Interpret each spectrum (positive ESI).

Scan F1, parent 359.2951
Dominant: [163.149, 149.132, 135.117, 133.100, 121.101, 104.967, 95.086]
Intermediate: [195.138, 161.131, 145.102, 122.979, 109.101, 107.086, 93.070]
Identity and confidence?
Tentatively Lithocholic acid, CC(CCC(=O)O)C1CCC2C3CCC4CC(O)CCC4(C)C3CCC12C or a related isomer (C24H40O3, [M+H-H2O]+). Estimated probability 0.51. RT = 441 s.
Possible structures for C24H40O3 [M+H-H2O]+ (probability): Lithocholic acid, CC(CCC(=O)O)C1CCC2C3CCC4CC(O)CCC4(C)C3CCC12C, p=0.45; CC(CCC(=O)O)C1CCC2C3CCC4CCCC(O)C4(C)C3CCC12C, p=0.04; CC(CCC1CCC2C3CCC4CC(O)CCC4(C)C3CCC12C)C(=O)O, p=0.03; not listed, p=0.48
Peak formulas, by exact mass: 195.138 C12H19O2+; 163.149 C12H19+; 149.132 C11H17+; 145.102 C11H13+; 135.117 C10H15+; 121.101 C9H13+; 109.101 C8H13+; 107.086 C8H11+; 95.086 C7H11+; 93.070 C7H9+

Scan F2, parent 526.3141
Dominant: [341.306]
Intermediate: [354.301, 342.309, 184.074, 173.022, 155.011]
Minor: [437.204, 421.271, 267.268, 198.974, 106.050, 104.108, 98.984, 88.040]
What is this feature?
A weak lead: LPS 18:0, C24H48NO9P, [M+H]+. Estimated probability 0.56. RT = 444 s.
Peak formulas, by exact mass: 421.271 C21H42O6P+; 354.301 C21H40NO3+; 341.306 C21H41O3+; 267.268 C18H35O+; 184.074 C5H15NO4P+; 173.022 C3H10O6P+; 155.011 C3H8O5P+; 98.984 H4O4P+; 88.040 C3H6NO2+

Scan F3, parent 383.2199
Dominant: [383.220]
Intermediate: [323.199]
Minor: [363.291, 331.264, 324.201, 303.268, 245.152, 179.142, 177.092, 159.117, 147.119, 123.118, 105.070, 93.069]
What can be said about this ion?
C22H32NaO4+; most likely C22H32O4 as [M+Na]+. No structure assigned. A better scan would help confirm this. Estimated probability 0.89. RT = 450 s.
Peak formulas, by exact mass: 383.220 C22H32NaO4+ (precursor); 323.199 C20H28NaO2+ (C2H4O2 lost); 245.152 C14H22NaO2+; 177.092 C11H13O2+; 159.117 C12H15+; 105.070 C8H9+; 93.069 C7H9+

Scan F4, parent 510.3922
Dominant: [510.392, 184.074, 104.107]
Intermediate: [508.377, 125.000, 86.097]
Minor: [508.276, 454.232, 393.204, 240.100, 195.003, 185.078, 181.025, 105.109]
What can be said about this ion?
Probably LPC O-18:0, C26H56NO6P, as [M+H]+. Estimated probability 0.76. RT = 455 s.
Peak formulas, by exact mass: 510.392 C26H57NO6P+ (precursor); 184.074 C5H15NO4P+; 125.000 C2H6O4P+; 104.107 C5H14NO+; 86.097 C5H12N+

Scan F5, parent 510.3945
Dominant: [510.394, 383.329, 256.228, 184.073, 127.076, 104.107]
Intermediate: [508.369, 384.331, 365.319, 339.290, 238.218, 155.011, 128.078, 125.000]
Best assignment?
Tentative composition C26H57NO6P+. Estimated probability 0.54. RT = 461 s.
Peak formulas, by exact mass: 510.394 C26H57NO6P+ (precursor); 365.319 C20H46O3P+; 256.228 C15H30NO2+; 238.218 C15H28NO+; 184.073 C5H15NO4P+; 155.011 C3H8O5P+; 127.076 C7H11O2+; 125.000 C2H6O4P+; 104.107 C5H14NO+

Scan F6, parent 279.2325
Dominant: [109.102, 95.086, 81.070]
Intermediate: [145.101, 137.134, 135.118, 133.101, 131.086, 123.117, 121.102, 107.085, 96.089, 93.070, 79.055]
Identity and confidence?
Probably FA 18:3, C18H30O2, as [M+H]+. Estimated probability 0.82. RT = 475 s.
Peak formulas, by exact mass: 145.101 C11H13+; 135.118 C10H15+; 133.101 C10H13+; 131.086 C10H11+; 123.117 C9H15+; 121.102 C9H13+; 109.102 C8H13+; 107.085 C8H11+; 95.086 C7H11+; 93.070 C7H9+; 81.070 C6H9+; 79.055 C6H7+

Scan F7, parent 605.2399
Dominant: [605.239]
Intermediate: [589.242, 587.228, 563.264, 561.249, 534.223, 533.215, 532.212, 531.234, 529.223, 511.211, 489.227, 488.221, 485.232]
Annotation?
C35H33N4O6+; most likely C35H32N4O6 as [M+H]+. No structure assigned. RT = 483 s

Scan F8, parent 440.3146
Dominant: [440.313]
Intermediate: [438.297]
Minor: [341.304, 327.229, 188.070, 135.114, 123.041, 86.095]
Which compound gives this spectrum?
Ion formula C26H43NNaO3+; adduct and structure open. This ion alone may not settle the call. RT = 500 s

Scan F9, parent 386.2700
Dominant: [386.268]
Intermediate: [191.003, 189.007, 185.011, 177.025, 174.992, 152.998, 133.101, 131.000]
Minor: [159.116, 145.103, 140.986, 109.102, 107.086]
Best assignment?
Tentative composition C24H36NO3+. A better scan would help confirm this. RT = 505 s

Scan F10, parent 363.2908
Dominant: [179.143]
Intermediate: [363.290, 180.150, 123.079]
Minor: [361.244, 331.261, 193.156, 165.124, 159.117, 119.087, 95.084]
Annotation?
Tentatively methyl 11-(3,4-dimethyl-5-pentylfuran-2-yl)undec-10-enoate, CCCCCc1oc(C=CCCCCCCCCC(=O)OC)c(C)c1C or a related isomer (C23H38O3, [M+H]+). A better scan would help confirm this. Estimated probability 0.51. RT = 508 s.
Possible structures for C23H38O3 [M+H]+ (probability): methyl 11-(3,4-dimethyl-5-pentylfuran-2-yl)undec-10-enoate, CCCCCc1oc(C=CCCCCCCCCC(=O)OC)c(C)c1C, p=0.51; not listed, p=0.49
Peak formulas, by exact mass: 363.290 C23H39O3+ (precursor); 179.143 C12H19O+; 159.117 C12H15+

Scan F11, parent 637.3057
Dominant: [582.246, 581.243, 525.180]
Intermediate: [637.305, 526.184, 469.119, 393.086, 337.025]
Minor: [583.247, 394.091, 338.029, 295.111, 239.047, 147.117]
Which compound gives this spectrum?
Tentative composition C33H51O8P2+. Estimated probability 0.58. RT = 516 s.
Possible structures for C33H50O8P2 [M+H]+ (probability): CC(C)(C)c1ccc(OP2(=O)OCC3(CO2)COP(=O)(Oc2ccc(C(C)(C)C)cc2C(C)(C)C)OC3)c(C(C)(C)C)c1, p=0.47; not listed, p=0.53
Peak formulas, by exact mass: 637.305 C33H51O8P2+ (precursor); 581.243 C29H43O8P2+ (C4H8 lost); 525.180 C25H35O8P2+; 469.119 C21H27O8P2+; 393.086 C15H23O8P2+; 147.117 C11H15+

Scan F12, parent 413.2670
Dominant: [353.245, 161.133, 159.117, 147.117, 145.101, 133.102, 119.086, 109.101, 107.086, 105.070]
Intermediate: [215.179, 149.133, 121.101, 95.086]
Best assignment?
C24H38NaO4+; most likely C24H38O4 as [M+Na]+. No structure assigned. Estimated probability 0.89. RT = 519 s.
Peak formulas, by exact mass: 353.245 C22H34NaO2+ (C2H4O2 lost); 215.179 C16H23+; 161.133 C12H17+; 159.117 C12H15+; 149.133 C11H17+; 147.117 C11H15+; 145.101 C11H13+; 133.102 C10H13+; 121.101 C9H13+; 119.086 C9H11+; 109.101 C8H13+; 107.086 C8H11+; 105.070 C8H9+; 95.086 C7H11+

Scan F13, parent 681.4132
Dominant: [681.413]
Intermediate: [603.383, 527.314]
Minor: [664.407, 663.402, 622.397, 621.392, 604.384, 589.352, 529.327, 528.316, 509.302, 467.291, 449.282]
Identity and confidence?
[M+Na]+ of C42H58O6, probably Fucoxanthin, CC(=O)OC1CC(C)(C)C(=C=CC(C)=CC=CC(C)=CC=CC=C(C)C=CC=C(C)C(=O)CC23OC2(C)CC(O)CC3(C)C)C(C)(O)C1. Class: Prenol lipids. Estimated probability 0.81. RT = 521 s.
Possible structures for C42H58O6 [M+Na]+ (probability): Fucoxanthin, CC(=O)OC1CC(C)(C)C(=C=CC(C)=CC=CC(C)=CC=CC=C(C)C=CC=C(C)C(=O)CC23OC2(C)CC(O)CC3(C)C)C(C)(O)C1, p=0.81; CC(=O)OC1CC(C)(C)C2(C=CC(C)=CC=CC(C)=CC=CC=C(C)C=CC=C(C)C(=O)CC34OC3(C)CC(O)CC4(C)C)OC2(C)C1, p=0.03; not listed, p=0.16
Peak formulas, by exact mass: 681.413 C42H58NaO6+ (precursor); 663.402 C42H56NaO5+ (H2O lost); 621.392 C40H54NaO4+ (C2H4O2 lost); 529.327 C33H46NaO4+; 509.302 C33H42NaO3+; 467.291 C31H40NaO2+

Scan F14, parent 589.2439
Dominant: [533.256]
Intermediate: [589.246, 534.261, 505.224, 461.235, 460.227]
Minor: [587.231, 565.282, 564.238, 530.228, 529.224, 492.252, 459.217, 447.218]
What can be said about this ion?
Formula candidates: C34H37O9+ (score 0.60, explains 82%). Top candidate: [M+H]+ of C34H36O9. If C34H37O9+: main product ions: 533.256 C32H37O7+, 505.224 C30H33O7+, 461.235 C29H33O5+, 447.218 C28H31O5+. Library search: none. RT = 525 s

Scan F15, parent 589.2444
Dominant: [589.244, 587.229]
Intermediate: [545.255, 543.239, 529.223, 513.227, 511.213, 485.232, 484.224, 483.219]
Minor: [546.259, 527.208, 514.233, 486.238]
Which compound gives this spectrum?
Tentative composition C35H33N4O5+. RT = 534 s

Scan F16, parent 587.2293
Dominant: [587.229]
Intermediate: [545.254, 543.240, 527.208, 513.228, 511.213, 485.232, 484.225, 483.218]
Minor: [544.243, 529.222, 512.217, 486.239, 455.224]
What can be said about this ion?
Neutral losses: CO2 to 543.240, C2H4O2 to 527.208, C2H2O3 to 513.228. No confident formula. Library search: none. RT = 535 s

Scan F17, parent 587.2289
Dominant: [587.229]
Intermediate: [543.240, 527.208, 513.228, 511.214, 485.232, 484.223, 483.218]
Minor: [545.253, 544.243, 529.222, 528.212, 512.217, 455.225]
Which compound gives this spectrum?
Neutral losses: CO2 to 543.240, C2H4O2 to 527.208, C2H2O3 to 513.228. No confident formula. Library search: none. RT = 539 s

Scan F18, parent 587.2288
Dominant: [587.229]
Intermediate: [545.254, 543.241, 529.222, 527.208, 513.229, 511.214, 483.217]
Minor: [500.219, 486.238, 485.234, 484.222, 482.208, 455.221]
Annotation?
Neutral losses: CO2 to 543.241, C2H4O2 to 527.208, C2H2O3 to 513.229. No confident formula. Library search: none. RT = 555 s

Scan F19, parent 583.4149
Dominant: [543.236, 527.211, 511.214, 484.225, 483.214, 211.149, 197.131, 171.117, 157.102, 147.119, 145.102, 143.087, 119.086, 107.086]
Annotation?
Ion formula C40H55O3+; adduct and structure open. RT = 566 s

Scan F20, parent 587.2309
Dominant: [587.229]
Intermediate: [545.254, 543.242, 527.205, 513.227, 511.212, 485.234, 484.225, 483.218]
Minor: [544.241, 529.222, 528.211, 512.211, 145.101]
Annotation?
Neutral losses: CO2 to 543.242. Fragments with one fitting formula: 145.101 C11H13+. Formula candidates: C30H34F3N4O3S+ (score 0.11, explains 90%). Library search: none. RT = 573 s

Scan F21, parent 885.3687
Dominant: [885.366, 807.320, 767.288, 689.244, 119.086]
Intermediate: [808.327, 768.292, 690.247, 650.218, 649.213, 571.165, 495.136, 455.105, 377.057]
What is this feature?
Tentatively CC(C)(c1ccccc1)c1ccc(OP2(=O)OCC3(CO2)COP(=O)(Oc2ccc(C(C)(C)c4ccccc4)cc2C(C)(C)c2ccccc2)OC3)c(C(C)(C)c2ccccc2)c1 (C53H58O8P2, [M+H]+). Estimated probability 0.55. RT = 577 s.
Possible structures for C53H58O8P2 [M+H]+ (probability): CC(C)(c1ccccc1)c1ccc(OP2(=O)OCC3(CO2)COP(=O)(Oc2ccc(C(C)(C)c4ccccc4)cc2C(C)(C)c2ccccc2)OC3)c(C(C)(C)c2ccccc2)c1, p=0.55; not listed, p=0.45
Peak formulas, by exact mass: 885.366 C53H59O8P2+ (precursor); 808.327 C47H54O8P2+•; 807.320 C47H53O8P2+ (C6H6 lost); 768.292 C51H46O3P2+•; 571.165 C29H33O8P2+; 119.086 C9H11+

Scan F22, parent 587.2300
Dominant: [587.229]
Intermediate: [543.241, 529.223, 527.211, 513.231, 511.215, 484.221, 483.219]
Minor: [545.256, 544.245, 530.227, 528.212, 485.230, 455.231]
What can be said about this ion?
Neutral losses: CO2 to 543.241, C2H4O2 to 527.211, C2H2O3 to 513.231. No confident formula. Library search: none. RT = 604 s

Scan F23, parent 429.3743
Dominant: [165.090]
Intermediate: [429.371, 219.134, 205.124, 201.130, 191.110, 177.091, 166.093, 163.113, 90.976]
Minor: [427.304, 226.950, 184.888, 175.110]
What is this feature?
Tentative composition C29H49O2+. Estimated probability 0.85. RT = 623 s.
Peak formulas, by exact mass: 429.371 C29H49O2+ (precursor); 177.091 C11H13O2+; 165.090 C10H13O2+; 163.113 C11H15O+

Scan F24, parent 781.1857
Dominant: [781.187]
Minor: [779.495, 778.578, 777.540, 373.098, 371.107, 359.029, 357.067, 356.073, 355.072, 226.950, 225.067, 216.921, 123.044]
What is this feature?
Reads as siloxane background ion. A better scan would help confirm this. Estimated probability 0.93. RT = 628 s

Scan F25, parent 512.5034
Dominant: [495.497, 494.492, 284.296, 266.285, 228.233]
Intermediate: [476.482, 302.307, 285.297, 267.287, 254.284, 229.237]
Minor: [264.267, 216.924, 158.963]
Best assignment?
A weak lead: Cer 32:0;O2, C32H65NO3, [M+H]+. Estimated probability 0.64. RT = 647 s.
Peak formulas, by exact mass: 494.492 C32H64NO2+ (H2O lost); 476.482 C32H62NO+ (2 H2O lost); 302.307 C18H40NO2+; 284.296 C18H38NO+; 266.285 C18H36N+; 254.284 C17H36N+; 228.233 C14H30NO+

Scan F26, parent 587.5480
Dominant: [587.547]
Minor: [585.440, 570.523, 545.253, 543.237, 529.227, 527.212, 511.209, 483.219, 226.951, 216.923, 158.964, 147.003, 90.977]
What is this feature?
Reads as inorganic or metal-containing ion. A better scan would help confirm this. Estimated probability 0.77. RT = 656 s

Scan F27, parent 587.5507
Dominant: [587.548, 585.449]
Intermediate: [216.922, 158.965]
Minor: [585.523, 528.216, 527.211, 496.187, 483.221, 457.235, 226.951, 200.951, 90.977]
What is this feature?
Reads as inorganic or metal-containing ion. Estimated probability 0.80. RT = 672 s

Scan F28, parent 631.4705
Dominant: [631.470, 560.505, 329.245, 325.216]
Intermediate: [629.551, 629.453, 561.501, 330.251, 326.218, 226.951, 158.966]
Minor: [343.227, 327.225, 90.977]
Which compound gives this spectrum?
Tentatively CCC=CCC=CCC=CCC=CCC=CCCCC(=O)OC(C=CCC=CCCCCC)CCCCCCCCC(=O)O or a related isomer (C40H64O4, [M+Na]+). Estimated probability 0.51. RT = 674 s.
Possible structures for C40H64O4 [M+Na]+ (probability): CCC=CCC=CCC=CCC=CC(CCCCCC(=O)O)OC(=O)CCCCCCCCCC=CCC=CCC=CCC, p=0.30; CCC=CCC=CCC=CCC=CCC=CCCCC(=O)OC(C=CCC=CCCCCC)CCCCCCCCC(=O)O, p=0.30; not listed, p=0.40
Peak formulas, by exact mass: 631.470 C40H64NaO4+ (precursor); 329.245 C20H34NaO2+

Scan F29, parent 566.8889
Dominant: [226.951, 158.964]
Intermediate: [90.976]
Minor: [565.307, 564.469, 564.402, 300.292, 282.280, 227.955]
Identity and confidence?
Reads as inorganic or metal-containing ion. Estimated probability 0.80. RT = 696 s

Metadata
Sample origin: Kyphosus
MS platform: maXis
Gut section: midgut 2
Extract: 50% MeOH/H2O
Material: gut digesta
Method: polar C18, ESI positive, DDA, maXis HD
Title: Fishgut Samples from Kona June 2019
Keywords: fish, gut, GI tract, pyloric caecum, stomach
